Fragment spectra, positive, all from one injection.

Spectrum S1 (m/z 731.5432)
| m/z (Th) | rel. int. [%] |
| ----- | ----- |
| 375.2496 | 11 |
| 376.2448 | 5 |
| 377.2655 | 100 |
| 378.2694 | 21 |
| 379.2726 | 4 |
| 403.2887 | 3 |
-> Ion formula C42H76NaO8+; adduct and structure open. This scan alone may not settle the call. Estimated probability 0.96. Retention 6.0 min.

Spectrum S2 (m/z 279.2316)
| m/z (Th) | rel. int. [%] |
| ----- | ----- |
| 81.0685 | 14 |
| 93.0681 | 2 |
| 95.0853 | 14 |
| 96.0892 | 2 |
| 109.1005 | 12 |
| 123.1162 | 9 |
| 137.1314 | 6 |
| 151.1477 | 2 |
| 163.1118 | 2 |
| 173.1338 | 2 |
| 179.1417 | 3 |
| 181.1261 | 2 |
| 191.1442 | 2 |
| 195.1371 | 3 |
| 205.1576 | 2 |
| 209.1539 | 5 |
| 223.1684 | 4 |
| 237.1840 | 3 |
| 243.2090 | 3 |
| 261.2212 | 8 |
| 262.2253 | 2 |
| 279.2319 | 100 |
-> Likely the lipid FA 18:3 (C18H30O2, [M+H]+). Estimated probability 0.80. Retention 6.0 min.
Assigned peaks: 81.0685 C6H9+ (C12H22O2 lost); 95.0853 C7H11+ (C11H20O2 lost); 109.1005 C8H13+ (C10H18O2 lost); 123.1162 C9H15+ (C9H16O2 lost); 137.1314 C10H17+ (C8H14O2 lost); 151.1477 C11H19+ (C7H12O2 lost); 163.1118 C11H15O+ (C7H16O lost); 179.1417 C12H19O+ (C6H12O lost); 195.1371 C12H19O2+ (C6H12 lost); 205.1576 C14H21O+ (C4H10O lost); 223.1684 C14H23O2+ (C4H8 lost); 237.1840 C15H25O2+ (C3H6 lost); 243.2090 C18H27+ (2 H2O lost); 261.2212 C18H29O+ (H2O lost); 279.2319 precursor

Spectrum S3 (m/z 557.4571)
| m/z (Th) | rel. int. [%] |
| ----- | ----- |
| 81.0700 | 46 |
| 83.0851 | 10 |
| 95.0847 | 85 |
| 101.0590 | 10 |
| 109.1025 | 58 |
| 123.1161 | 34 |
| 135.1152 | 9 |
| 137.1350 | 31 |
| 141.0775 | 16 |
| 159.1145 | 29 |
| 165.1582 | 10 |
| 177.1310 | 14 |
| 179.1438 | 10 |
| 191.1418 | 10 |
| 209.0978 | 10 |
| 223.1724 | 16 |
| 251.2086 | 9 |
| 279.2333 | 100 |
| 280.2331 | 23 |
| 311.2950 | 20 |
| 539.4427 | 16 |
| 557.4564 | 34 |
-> Tentative composition C36H61O4+. Retention 6.1 min.

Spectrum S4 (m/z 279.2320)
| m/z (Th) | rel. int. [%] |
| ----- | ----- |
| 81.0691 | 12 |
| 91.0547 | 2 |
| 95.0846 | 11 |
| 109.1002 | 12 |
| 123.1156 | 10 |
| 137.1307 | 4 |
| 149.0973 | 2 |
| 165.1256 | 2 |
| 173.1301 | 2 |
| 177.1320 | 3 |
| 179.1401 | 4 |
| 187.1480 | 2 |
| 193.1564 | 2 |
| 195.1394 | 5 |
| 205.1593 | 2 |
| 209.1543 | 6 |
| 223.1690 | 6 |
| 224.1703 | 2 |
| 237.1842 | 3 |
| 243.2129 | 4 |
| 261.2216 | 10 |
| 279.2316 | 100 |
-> Ion formula C18H31O2+; adduct and structure open. Likely class: Fatty Acyls. Estimated probability 1.00. Retention 6.1 min.
Assigned peaks: 81.0691 C6H9+ (C12H22O2 lost); 91.0547 C7H7+ (C11H24O2 lost); 95.0846 C7H11+ (C11H20O2 lost); 109.1002 C8H13+ (C10H18O2 lost); 123.1156 C9H15+ (C9H16O2 lost); 137.1307 C10H17+ (C8H14O2 lost); 165.1256 C11H17O+ (C7H14O lost); 193.1564 C13H21O+ (C5H10O lost); 223.1690 C14H23O2+ (C4H8 lost); 237.1842 C15H25O2+ (C3H6 lost); 279.2316 precursor

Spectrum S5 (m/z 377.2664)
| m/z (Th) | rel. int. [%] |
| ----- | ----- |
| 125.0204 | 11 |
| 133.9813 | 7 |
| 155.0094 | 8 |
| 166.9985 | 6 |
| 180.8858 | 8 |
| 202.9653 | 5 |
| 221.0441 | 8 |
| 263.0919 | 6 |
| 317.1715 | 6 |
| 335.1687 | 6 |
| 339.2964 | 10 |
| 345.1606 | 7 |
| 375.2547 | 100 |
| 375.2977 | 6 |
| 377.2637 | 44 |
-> Ion formula C21H38NaO4+; adduct and structure open. Another ion of the same compound would help confirm this. Some main peaks are unassigned, so the spectrum may be mixed. Retention 6.1 min.

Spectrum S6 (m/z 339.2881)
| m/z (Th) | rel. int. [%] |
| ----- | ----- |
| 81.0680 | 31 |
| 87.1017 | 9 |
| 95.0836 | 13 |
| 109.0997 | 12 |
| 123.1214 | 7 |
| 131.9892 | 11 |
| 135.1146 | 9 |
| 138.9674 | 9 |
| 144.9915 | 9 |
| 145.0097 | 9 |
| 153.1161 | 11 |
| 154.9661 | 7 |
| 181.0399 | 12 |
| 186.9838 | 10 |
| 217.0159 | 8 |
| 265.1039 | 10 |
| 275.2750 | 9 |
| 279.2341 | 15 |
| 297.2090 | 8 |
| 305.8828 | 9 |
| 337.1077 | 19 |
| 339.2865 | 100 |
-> Tentative composition C21H39O3+. Retention 6.1 min.

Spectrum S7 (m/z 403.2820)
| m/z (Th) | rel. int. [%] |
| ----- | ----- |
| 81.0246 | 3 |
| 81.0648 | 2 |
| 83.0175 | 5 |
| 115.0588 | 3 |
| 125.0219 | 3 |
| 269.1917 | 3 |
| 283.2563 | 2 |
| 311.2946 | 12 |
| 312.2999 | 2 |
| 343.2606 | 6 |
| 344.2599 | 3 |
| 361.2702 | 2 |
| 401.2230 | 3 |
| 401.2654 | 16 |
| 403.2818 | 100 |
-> Tentative formulas, best first: C25H39O4+ (score 0.16, explains 47%). Precursor loses C2H2O to 361.2702, C2H4O2 to 343.2606. Retention 6.1 min.

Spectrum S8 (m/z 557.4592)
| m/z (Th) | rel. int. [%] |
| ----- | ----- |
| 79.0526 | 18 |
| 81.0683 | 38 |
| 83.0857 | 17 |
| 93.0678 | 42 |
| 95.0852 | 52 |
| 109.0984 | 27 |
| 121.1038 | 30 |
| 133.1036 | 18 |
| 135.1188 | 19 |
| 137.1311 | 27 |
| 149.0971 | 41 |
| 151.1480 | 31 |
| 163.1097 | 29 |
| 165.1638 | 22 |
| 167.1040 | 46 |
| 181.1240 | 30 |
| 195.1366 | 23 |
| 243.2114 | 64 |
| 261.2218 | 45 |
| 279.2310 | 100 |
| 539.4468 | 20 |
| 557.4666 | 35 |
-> Tentative composition C36H61O4+. This scan alone may not settle the call. Retention 6.1 min.

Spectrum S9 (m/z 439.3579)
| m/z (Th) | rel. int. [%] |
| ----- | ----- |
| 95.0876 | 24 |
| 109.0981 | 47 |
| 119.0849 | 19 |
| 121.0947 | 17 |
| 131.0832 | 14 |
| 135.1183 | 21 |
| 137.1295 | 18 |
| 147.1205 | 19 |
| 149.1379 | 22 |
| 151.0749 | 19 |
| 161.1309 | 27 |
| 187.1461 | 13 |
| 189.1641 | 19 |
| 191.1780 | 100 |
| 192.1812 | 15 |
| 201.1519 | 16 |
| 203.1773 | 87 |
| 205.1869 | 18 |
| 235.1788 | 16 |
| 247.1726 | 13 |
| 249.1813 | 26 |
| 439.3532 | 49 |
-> Ion formula C30H47O2+; adduct and structure open. Retention 6.3 min.

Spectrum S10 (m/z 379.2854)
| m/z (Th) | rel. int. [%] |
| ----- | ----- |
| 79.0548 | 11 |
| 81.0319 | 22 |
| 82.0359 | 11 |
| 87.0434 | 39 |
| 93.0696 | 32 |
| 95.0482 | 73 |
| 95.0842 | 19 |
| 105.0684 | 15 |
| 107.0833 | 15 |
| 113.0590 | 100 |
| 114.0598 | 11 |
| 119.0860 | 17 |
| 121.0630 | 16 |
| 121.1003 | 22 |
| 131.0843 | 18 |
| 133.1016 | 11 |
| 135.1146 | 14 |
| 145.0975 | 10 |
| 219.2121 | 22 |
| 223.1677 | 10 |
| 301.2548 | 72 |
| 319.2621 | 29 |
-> Tentatively Persenone A, CCCCCC=CCC=CCCCCCC=CC(=O)CC(O)COC(C)=O or a related isomer (C23H38O4, [M+H]+). Estimated probability 0.50. Retention 6.3 min.
Chance of each structure for C23H38O4 [M+H]+: Persenone A, CCCCCC=CCC=CCCCCCC=CC(=O)CC(O)COC(C)=O (0.50); something else (0.50)
Assigned peaks: 87.0434 C4H7O2+; 93.0696 C7H9+; 95.0482 C6H7O+; 95.0842 C7H11+; 105.0684 C8H9+; 113.0590 C6H9O2+; 121.0630 C8H9O+; 121.1003 C9H13+; 131.0843 C10H11+; 223.1677 C14H23O2+ (C9H16O2 lost); 319.2621 C21H35O2+ (C2H4O2 lost)

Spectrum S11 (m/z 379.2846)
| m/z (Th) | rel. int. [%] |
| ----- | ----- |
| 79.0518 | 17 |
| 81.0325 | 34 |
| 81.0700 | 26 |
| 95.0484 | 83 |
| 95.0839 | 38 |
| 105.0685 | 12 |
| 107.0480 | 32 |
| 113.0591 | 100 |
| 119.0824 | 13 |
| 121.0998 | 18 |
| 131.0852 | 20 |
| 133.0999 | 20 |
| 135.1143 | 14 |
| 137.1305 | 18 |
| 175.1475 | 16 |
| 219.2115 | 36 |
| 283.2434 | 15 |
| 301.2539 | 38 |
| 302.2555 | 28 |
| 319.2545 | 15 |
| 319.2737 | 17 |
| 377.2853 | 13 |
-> C23H39O4+; most likely C23H38O4 as [M+H]+. No structure assigned. Estimated probability 0.81. Retention 6.3 min.
Chance of each structure for C23H38O4 [M+H]+: Persenone A, CCCCCC=CCC=CCCCCCC=CC(=O)CC(O)COC(C)=O (0.51); something else (0.49)
Assigned peaks: 81.0325 C5H5O+; 81.0700 C6H9+; 95.0484 C6H7O+; 105.0685 C8H9+; 107.0480 C7H7O+; 113.0591 C6H9O2+; 121.0998 C9H13+; 131.0852 C10H11+; 133.0999 C10H13+; 175.1475 C13H19+

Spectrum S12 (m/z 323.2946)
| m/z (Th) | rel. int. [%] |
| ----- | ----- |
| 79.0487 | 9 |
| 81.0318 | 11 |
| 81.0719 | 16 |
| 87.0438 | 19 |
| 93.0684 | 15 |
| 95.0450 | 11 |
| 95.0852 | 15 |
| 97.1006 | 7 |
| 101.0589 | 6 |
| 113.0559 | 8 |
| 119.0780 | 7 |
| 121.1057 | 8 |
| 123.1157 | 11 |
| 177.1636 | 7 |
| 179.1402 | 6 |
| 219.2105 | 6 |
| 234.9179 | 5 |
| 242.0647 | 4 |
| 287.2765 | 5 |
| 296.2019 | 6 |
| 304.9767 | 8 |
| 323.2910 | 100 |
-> Tentative composition C21H39O2+. Retention 6.4 min.

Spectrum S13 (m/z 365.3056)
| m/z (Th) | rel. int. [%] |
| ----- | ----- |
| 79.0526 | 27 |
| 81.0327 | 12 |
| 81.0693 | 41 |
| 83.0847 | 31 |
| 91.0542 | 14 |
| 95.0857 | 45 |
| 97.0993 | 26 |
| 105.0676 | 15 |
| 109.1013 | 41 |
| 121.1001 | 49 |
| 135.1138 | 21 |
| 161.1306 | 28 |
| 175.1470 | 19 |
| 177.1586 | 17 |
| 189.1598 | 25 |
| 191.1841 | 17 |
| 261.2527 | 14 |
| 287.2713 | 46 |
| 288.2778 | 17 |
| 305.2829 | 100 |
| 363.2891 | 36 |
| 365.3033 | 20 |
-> Tentative composition C23H41O3+. This scan alone may not settle the call. Estimated probability 0.83. Retention 6.5 min.
Assigned peaks: 81.0327 C5H5O+; 81.0693 C6H9+; 83.0847 C6H11+; 91.0542 C7H7+; 95.0857 C7H11+; 109.1013 C8H13+; 121.1001 C9H13+; 161.1306 C12H17+; 175.1470 C13H19+ (C10H22O3 lost); 287.2713 C21H35+ (C2H6O3 lost); 288.2778 C21H36+•; 305.2829 C21H37O+ (C2H4O2 lost); 365.3033 precursor

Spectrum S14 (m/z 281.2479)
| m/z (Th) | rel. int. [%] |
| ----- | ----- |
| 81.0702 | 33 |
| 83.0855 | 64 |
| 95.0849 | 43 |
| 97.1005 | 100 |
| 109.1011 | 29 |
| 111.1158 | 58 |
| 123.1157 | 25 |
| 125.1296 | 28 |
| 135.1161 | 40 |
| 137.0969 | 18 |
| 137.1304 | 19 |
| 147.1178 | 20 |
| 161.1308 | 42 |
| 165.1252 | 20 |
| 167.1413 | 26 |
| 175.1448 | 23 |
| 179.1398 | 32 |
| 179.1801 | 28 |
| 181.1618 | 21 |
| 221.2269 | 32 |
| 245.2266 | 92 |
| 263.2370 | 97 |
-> C18H33O2+; most likely C18H32O2 as [M+H]+. No structure assigned. Estimated probability 0.83. Retention 6.5 min.
Assigned peaks: 81.0702 C6H9+; 83.0855 C6H11+ (C12H22O2 lost); 95.0849 C7H11+ (C11H22O2 lost); 97.1005 C7H13+ (C11H20O2 lost); 109.1011 C8H13+ (C10H20O2 lost); 111.1158 C8H15+ (C10H18O2 lost); 123.1157 C9H15+ (C9H18O2 lost); 135.1161 C10H15+ (C8H18O2 lost); 167.1413 C11H19O+ (C7H14O lost); 263.2370 C18H31O+ (H2O lost)

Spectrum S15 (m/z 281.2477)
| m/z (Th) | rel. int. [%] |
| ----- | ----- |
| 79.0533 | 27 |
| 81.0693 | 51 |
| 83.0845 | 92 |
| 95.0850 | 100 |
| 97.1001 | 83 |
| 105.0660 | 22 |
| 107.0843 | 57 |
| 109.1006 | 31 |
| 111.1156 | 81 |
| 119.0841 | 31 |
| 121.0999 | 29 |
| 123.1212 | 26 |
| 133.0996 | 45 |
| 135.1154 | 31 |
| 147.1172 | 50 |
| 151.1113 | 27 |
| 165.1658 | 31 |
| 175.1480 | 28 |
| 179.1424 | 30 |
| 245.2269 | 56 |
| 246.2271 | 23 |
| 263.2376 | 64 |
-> C18H33O2+; most likely C18H32O2 as [M+H]+. No structure assigned. Estimated probability 0.81. Retention 6.5 min.
Assigned peaks: 79.0533 C6H7+; 81.0693 C6H9+; 83.0845 C6H11+ (C12H22O2 lost); 95.0850 C7H11+ (C11H22O2 lost); 97.1001 C7H13+ (C11H20O2 lost); 107.0843 C8H11+ (C10H22O2 lost); 109.1006 C8H13+ (C10H20O2 lost); 111.1156 C8H15+ (C10H18O2 lost); 119.0841 C9H11+ (C9H22O2 lost); 121.0999 C9H13+ (C9H20O2 lost); 133.0996 C10H13+ (C8H20O2 lost); 135.1154 C10H15+ (C8H18O2 lost); 151.1113 C10H15O+ (C8H18O lost); 179.1424 C12H19O+ (C6H14O lost)

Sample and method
Organism: Homo sapiens
MS platform: maXis
This injection: method: reverse phase C18, ESI positive, maXis II; extract: methanol-water (1:1); material: feces; clinical group: liver cirrhosis
Project: twin study
Keywords: fecal, NAFLD, twins
